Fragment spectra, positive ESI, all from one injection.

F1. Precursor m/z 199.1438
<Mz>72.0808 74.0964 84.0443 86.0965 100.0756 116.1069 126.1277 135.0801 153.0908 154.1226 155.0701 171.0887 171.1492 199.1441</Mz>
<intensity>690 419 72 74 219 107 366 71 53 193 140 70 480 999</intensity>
<ann>"C4H10N+" "C4H12N+" "C4H6NO+" "C5H12N+" "C5H10NO+ (C5H9NO lost)" "C6H14NO+ (C4H5NO lost)" "C8H16N+ (C2H3NO2 lost)" "C9H11O+ (CH8N2O lost)" "C9H13O2+ (CH6N2 lost)" "C9H16NO+ (CH3NO lost)" "" "" "C9H19N2O+ (CO lost)" "C10H19N2O2+ precursor"</ann>
Likely formula C10H18N2O2 ([M+H]+, ion C10H19N2O2+). Class: Carboxylic acids and derivatives. RT = 9.9 min.
Possible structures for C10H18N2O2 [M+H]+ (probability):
- 3,6-Diisopropylpiperazine-2,5-dione, CC(C)C1NC(=O)C(C(C)C)NC1=O (0.51)
- other (0.49)

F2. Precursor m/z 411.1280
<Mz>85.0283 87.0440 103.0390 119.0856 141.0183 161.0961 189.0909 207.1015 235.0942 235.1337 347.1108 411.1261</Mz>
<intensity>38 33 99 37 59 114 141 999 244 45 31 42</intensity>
<ann>"" "" "C4H7O3+" "" "C6H5O4+" "C11H13O+" "C12H13O2+" "C12H15O3+" "" "C14H19O3+" "" "C19H23O10+ precursor"</ann>
Best ion formula, uncertain: C19H23O10+. RT = 9.8 min

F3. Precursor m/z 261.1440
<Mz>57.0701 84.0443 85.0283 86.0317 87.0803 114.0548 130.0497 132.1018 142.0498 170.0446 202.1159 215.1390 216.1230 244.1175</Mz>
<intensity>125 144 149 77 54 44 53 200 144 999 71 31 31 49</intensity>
The ion is C11H21N2O5+. Much of the strong signal is not assigned to this ion. RT = 9.8 min

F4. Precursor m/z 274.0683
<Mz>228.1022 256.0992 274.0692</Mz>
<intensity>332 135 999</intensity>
The ion is C12H13NNaO5+. Another ion of the same compound would help confirm this. RT = 9.7 min

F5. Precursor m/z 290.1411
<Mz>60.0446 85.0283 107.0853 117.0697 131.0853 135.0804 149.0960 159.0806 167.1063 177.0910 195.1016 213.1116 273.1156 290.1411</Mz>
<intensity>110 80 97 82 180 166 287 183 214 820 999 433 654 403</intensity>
Formula candidates: C13H24NO4S+ (score 0.75, explains 89%). If C13H24NO4S+: assigned ions: 273.1156 C13H21O4S+, 213.1116 C11H17O4+, 195.1016 C11H15O3+, 177.0910 C11H13O2+, 167.1063 C10H15O2+, 159.0806 C11H11O+, 149.0960 C10H13O+, 135.0804 C9H11O+, 131.0853 C10H11+, 117.0697 C9H9+, 107.0853 C8H11+, 85.0283 C4H5O2+. Mass differences fit NH3 to 273.1156. RT = 9.7 min

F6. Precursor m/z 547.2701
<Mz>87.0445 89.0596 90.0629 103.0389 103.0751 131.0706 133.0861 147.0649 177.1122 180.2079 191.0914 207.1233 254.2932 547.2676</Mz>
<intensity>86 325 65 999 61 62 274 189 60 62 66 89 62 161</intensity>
Formula candidates: C21H43N2O14+ (score 0.32, explains 69%). Fragments with one fitting formula: 147.0649 C6H11O4+, 133.0861 C6H13O3+, 131.0706 C6H11O3+, 103.0751 C5H11O2+, 103.0389 C4H7O3+, 89.0596 C4H9O2+, 87.0445 C4H7O2+. Possible markers: 133.0861 (polyethylene glycol unit), 89.0596 (polyethylene glycol unit). RT = 9.8 min

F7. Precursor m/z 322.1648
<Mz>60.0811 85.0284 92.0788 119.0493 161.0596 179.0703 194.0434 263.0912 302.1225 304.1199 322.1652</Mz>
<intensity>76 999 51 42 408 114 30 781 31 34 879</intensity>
<ann>"C3H10N+" "C4H5O2+" "" "C8H7O+" "C10H9O2+" "C10H11O3+" "" "C14H15O5+ (C3H9N lost)" "" "" "C17H24NO5+ precursor"</ann>
Best ion formula, uncertain: C17H24NO5+. RT = 9.7 min

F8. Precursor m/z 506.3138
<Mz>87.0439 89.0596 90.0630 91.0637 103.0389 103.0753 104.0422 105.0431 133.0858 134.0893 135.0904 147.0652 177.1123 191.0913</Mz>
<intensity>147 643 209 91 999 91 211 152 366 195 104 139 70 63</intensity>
Fragments with one fitting formula: 147.0652 C6H11O4+, 133.0858 C6H13O3+, 103.0753 C5H11O2+, 103.0389 C4H7O3+, 89.0596 C4H9O2+, 87.0439 C4H7O2+. Possible markers: 133.0858 (polyethylene glycol unit), 89.0596 (polyethylene glycol unit). RT = 9.8 min

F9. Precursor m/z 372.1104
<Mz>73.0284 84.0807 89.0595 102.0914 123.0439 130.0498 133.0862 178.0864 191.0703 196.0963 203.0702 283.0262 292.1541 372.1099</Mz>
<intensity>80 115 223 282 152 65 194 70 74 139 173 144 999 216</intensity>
Formula candidates: C16H22NO7S+ (score 0.38, explains 83%). Mass differences fit SO3 to 292.1541. Fragments with one fitting formula: 133.0862 C6H13O3+, 130.0498 C5H8NO3+, 123.0439 C7H7O2+, 102.0914 C5H12NO+, 89.0595 C4H9O2+, 84.0807 C5H10N+, 73.0284 C3H5O2+. Possible markers: 133.0862 (polyethylene glycol unit), 89.0595 (polyethylene glycol unit). RT = 9.7 min

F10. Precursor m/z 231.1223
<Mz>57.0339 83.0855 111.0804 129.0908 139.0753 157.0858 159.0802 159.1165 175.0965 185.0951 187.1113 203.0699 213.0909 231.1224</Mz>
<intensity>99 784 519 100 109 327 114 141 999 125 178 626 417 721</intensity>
<ann>"C3H5O+" "C6H11+" "C7H11O+" "C7H13O2+" "C8H11O2+ (C3H8O3 lost)" "C8H13O3+ (C3H6O2 lost)" "C11H11O+ (H8O4 lost)" "" "C8H15O4+ (C3H4O lost)" "" "" "" "" "C11H19O5+ precursor"</ann>
The ion is C11H19O5+. This scan alone may not settle the call. RT = 9.8 min.
Possible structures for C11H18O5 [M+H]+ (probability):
- 8-(oxiran-2-ylmethoxy)-8-oxooctanoic acid, O=C(O)CCCCCCC(=O)OCC1CO1 (0.22)
- O=C1CCCCCCC(=O)OC(CO)CO1 (in silico) (0.03)
- other (0.75)

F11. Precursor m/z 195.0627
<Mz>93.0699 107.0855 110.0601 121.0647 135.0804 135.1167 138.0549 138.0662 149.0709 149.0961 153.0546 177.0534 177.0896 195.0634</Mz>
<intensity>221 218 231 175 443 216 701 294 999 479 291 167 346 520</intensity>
Best ion formula, uncertain: C8H12NaO4+. Another ion of the same compound would help confirm this. RT = 9.8 min

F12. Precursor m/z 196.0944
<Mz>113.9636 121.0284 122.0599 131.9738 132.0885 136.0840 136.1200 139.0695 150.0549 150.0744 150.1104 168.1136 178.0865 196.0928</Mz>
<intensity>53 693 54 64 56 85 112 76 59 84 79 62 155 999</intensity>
Fragments with one fitting formula: 122.0599 C7H8NO+. RT = 9.8 min

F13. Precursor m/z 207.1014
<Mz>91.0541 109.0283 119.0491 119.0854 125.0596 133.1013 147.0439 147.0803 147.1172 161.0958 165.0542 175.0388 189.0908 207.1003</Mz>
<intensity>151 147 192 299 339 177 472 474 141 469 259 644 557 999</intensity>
<ann>"C7H7+" "C6H5O2+ (C6H10O lost)" "C8H7O+ (C4H8O2 lost)" "C9H11+ (C3H4O3 lost)" "C7H9O2+ (C5H6O lost)" "C10H13+ (C2H2O3 lost)" "C9H7O2+ (C3H8O lost)" "C10H11O+ (C2H4O2 lost)" "" "C11H13O+ (CH2O2 lost)" "C9H9O3+ (C3H6 lost)" "" "C12H13O2+ (H2O lost)" "C12H15O3+ precursor"</ann>
The ion is C12H15O3+. RT = 9.6 min

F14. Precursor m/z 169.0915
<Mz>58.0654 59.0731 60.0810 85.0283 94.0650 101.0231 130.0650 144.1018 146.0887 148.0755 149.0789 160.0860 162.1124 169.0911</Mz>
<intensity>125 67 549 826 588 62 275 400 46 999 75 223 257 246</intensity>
Fragments with one fitting formula: 94.0650 C6H8N+. RT = 9.8 min

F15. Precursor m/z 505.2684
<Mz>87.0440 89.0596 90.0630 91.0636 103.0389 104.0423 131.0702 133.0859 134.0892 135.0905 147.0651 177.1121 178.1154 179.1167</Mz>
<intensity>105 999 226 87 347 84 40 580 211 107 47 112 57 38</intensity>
Fragments with one fitting formula: 133.0859 C6H13O3+, 103.0389 C4H7O3+, 89.0596 C4H9O2+, 87.0440 C4H7O2+. Possible markers: 133.0859 (polyethylene glycol unit), 89.0596 (polyethylene glycol unit). RT = 9.7 min

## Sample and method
Source: Homo sapiens
Material: urine
Treatment: nonsmokers
Method: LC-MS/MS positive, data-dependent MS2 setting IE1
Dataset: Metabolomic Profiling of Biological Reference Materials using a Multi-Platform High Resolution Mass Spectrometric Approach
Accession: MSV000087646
